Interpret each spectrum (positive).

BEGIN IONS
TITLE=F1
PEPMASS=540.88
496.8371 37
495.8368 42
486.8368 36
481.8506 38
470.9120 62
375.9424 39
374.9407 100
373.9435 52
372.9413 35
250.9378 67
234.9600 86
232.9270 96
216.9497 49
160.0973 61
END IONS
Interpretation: Reads as inorganic or metal-containing ion. Confidence 0.80. Retention 2.4 min.

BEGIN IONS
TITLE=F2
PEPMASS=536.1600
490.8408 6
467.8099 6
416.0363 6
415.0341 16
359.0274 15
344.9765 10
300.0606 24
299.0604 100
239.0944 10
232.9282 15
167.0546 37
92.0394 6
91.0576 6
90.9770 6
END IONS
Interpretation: Reads as siloxane background ion. Confidence 0.95. Retention 2.3 min.

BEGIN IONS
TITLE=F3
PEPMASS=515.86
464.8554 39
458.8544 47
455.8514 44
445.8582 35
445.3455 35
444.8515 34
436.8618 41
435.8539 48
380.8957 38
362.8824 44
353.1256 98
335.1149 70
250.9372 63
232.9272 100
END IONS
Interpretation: Reads as inorganic or metal-containing ion. Confidence 0.65. Retention 2.3 min.

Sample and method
Organism: Nostoc punctiforme
Instrument: Q Exactive
Preparation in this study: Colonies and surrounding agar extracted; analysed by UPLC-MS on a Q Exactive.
Study design: Nostoc punctiforme wild type and a pks2 knockout mutant were grown on nitrogen-replete (BG11) and nitrogen-free (BG110) agar. Colonies and surrounding agar were extracted to compare metabolite profiles between mutant and wild type.
This injection: strain: ATCC 29133 (PCC 73102); extract: agar surrounding colonies; genotype: pks2 knockout
Study: Nostoc punctiforme ATCC 29133
